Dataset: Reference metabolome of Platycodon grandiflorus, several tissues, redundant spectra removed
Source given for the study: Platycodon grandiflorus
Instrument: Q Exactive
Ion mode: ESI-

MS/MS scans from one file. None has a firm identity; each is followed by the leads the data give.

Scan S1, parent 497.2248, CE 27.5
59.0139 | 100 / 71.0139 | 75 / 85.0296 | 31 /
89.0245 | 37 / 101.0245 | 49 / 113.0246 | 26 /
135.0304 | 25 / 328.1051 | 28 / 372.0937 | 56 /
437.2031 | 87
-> C21H37O13-; most likely C19H34O11 as [M+CH3COO]-. No structure assigned. (p = 0.71).
Peak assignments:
437.2031 C19H33O11- loss of C2H4O2
135.0304 C4H7O5-
113.0246 C5H5O3-
101.0245 C4H5O3-
89.0245 C3H5O3-
85.0296 C4H5O2-
71.0139 C3H3O2-
59.0139 C2H3O2-

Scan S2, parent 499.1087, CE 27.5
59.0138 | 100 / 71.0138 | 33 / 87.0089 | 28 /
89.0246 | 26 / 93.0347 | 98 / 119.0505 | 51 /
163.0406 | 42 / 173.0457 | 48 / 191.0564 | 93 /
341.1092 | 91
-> Ranked ion formulas (unconfirmed): C21H23O14-, score 0.77; C15H24N4O13P-, score 0.12. Top candidate: [M-H]- of C21H24O14. Assuming C21H23O14-: peaks explained: 191.0564 C7H11O6-, 173.0457 C7H9O5-, 163.0406 C9H7O3-, 119.0505 C8H7O-, 93.0347 C6H5O-, 89.0246 C3H5O3-, 87.0089 C3H3O3-, 71.0138 C3H3O2-, 59.0138 C2H3O2-.

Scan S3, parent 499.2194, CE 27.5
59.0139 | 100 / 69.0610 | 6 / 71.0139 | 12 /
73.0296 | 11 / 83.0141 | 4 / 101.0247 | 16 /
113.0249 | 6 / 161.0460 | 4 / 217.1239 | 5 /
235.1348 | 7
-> Best ion formula, uncertain: C24H35O11-. (p = 0.81).
Peak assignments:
235.1348 C14H19O3-
217.1239 C14H17O2-
113.0249 C5H5O3-
101.0247 C4H5O3-
73.0296 C3H5O2-
71.0139 C3H3O2-
59.0139 C2H3O2-

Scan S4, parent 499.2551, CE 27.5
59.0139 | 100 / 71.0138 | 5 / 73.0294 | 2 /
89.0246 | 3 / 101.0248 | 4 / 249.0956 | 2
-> Low-mass fragments fit 71.0138 C3H3O2-, 59.0139 C2H3O2-.

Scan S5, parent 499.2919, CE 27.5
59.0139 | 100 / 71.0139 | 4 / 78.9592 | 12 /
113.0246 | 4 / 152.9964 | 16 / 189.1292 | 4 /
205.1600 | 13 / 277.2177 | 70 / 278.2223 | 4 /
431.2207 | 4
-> Best ion formula, uncertain: C26H43O9-. (p = 0.54).
Peak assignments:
277.2177 C18H29O2-
205.1600 C14H21O-
113.0246 C5H5O3-
59.0139 C2H3O2-

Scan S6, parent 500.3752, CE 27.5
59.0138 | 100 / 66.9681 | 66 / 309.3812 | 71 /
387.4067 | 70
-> Best ion formula, uncertain: C31H50NO4-. Much of the strong signal is not assigned to this ion.

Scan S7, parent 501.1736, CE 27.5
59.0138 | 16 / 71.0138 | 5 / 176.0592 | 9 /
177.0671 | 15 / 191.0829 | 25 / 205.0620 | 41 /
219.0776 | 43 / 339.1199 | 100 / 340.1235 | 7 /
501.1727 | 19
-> Best ion formula, uncertain: C21H29N2O12-. (p = 0.51).
Peak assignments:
501.1727 C21H29N2O12- precursor
339.1199 C15H19N2O7-
219.0776 C11H11N2O3-
205.0620 C10H9N2O3-
191.0829 C10H11N2O2-
177.0671 C9H9N2O2-
71.0138 C3H3O2-
59.0138 C2H3O2-

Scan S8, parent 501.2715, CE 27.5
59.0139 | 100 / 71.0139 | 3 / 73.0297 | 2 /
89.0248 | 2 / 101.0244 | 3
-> Ranked ion formulas (unconfirmed): C25H41O10-, score 0.81; C26H37N4O6-, score 0.10. Low-mass fragments fit 59.0139 C2H3O2-.

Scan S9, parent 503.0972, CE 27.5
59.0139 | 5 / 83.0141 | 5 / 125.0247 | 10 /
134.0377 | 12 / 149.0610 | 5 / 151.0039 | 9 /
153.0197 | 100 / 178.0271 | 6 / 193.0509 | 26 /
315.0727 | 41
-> Ranked ion formulas (unconfirmed): C27H19O10-, score 0.22. Low-mass fragments fit 125.0247 C6H5O3-, 83.0141 C4H3O2-.

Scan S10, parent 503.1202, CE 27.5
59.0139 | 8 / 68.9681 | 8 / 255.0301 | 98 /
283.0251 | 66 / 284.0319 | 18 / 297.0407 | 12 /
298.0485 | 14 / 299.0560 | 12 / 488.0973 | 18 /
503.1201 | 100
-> [M-H]- of C24H24O12; a weak lead is Rhamnocitrin 3-(6''-acetylglucoside), COc1cc(O)c2c(=O)c(OC3OC(COC(C)=O)C(O)C(O)C3O)c(-c3ccc(O)cc3)oc2c1 or something close to it. Class: Flavonoids. (p = 0.52).
Peak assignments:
503.1201 C24H23O12- precursor
488.0973 C23H20O12-•
299.0560 C16H11O6-
298.0485 C16H10O6-•
297.0407 C16H9O6-
59.0139 C2H3O2-
Candidates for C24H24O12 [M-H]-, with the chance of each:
Rhamnocitrin 3-(6''-acetylglucoside), COc1cc(O)c2c(=O)c(OC3OC(COC(C)=O)C(O)C(O)C3O)c(-c3ccc(O)cc3)oc2c1, p=0.05
COc1ccc(-c2oc3cc(O)cc(O)c3c(=O)c2OC2OC(COC(C)=O)C(O)C(O)C2O)cc1 (in silico), p=0.05
COc1ccc(-c2oc3cc(OC4OC(COC(C)=O)C(O)C(O)C4O)cc(O)c3c(=O)c2O)cc1, p=0.04
not listed, p=0.86

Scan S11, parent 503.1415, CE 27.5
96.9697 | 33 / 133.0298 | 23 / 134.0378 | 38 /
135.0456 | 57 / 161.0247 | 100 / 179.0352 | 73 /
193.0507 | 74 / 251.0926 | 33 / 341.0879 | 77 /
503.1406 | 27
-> C21H27O14-; most likely C21H28O14 as [M-H]-. No structure assigned. (p = 0.83).
Peak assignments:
503.1406 C21H27O14- precursor
341.0879 C15H17O9-
251.0926 C13H15O5-
193.0507 C10H9O4-
179.0352 C9H7O4-
161.0247 C9H5O3-
135.0456 C8H7O2-
134.0378 C8H6O2-•
133.0298 C8H5O2-
Candidates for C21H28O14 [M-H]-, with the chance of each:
6-Caffeoylsucrose, O=C(C=Cc1ccc(O)c(O)c1)OCC1OC(OC2(CO)OC(CO)C(O)C2O)C(O)C(O)C1O, p=0.14
O=C(C=Cc1ccc(O)c(O)c1)OC1OC(CO)C(O)C(O)C1OC1OC(CO)C(O)C(O)C1O, p=0.06
O=C(C=Cc1ccc(O)c(O)c1)OC1C(OC2(CO)OC(CO)C(O)C2O)OC(CO)C(O)C1O, p=0.05
O=C(C=Cc1ccc(O)c(O)c1)OCC1OC(OC2C(O)OC(CO)C(O)C2O)C(O)C(O)C1O, p=0.05
O=C(C=Cc1ccc(O)c(O)c1)OCC1OC(O)C(OC2OC(CO)C(O)C(O)C2O)C(O)C1O, p=0.04
not listed, p=0.66

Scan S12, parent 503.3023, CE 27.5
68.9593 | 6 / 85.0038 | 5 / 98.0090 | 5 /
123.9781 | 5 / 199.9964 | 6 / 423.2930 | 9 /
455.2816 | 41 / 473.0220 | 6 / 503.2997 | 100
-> Best ion formula, uncertain: C29H43O7-. (p = 0.81).
Peak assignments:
503.2997 C29H43O7- precursor
455.2816 C28H39O5- loss of CH4O2
199.9964 C7H4O7-•

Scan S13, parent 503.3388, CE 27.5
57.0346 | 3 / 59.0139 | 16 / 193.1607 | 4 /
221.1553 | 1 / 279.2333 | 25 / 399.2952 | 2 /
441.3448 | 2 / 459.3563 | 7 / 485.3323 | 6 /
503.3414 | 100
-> Best ion formula, uncertain: C30H47O6-. (p = 0.85).
Peak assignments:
503.3414 C30H47O6- precursor
279.2333 C18H31O2-
221.1553 C14H21O2-
193.1607 C13H21O-
59.0139 C2H3O2-
57.0346 C3H5O-

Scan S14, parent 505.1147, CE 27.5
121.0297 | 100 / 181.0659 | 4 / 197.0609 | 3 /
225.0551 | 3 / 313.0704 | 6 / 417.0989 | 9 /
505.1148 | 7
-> Best ion formula, uncertain: C27H21O10-. (p = 0.66).
Peak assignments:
505.1148 C27H21O10- precursor
417.0989 C24H17O7- loss of C3H4O3
121.0297 C7H5O2-

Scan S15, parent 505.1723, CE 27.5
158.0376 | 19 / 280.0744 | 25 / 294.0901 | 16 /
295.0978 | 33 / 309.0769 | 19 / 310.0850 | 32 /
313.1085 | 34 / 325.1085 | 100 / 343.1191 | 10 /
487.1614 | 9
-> [M-H]- of C25H30O11; a weak lead is COc1cc(C2Oc3c(OC4OC(CO)C(O)C(O)C4O)cc(C=CCO)cc3C2CO)ccc1O or something close to it. (p = 0.51).
Peak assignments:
487.1614 C25H27O10- loss of H2O
343.1191 C19H19O6-
325.1085 C19H17O5-
313.1085 C18H17O5-
310.0850 C18H14O5-•
309.0769 C18H13O5-
295.0978 C18H15O4-
294.0901 C18H14O4-•
280.0744 C17H12O4-•
158.0376 C10H6O2-•
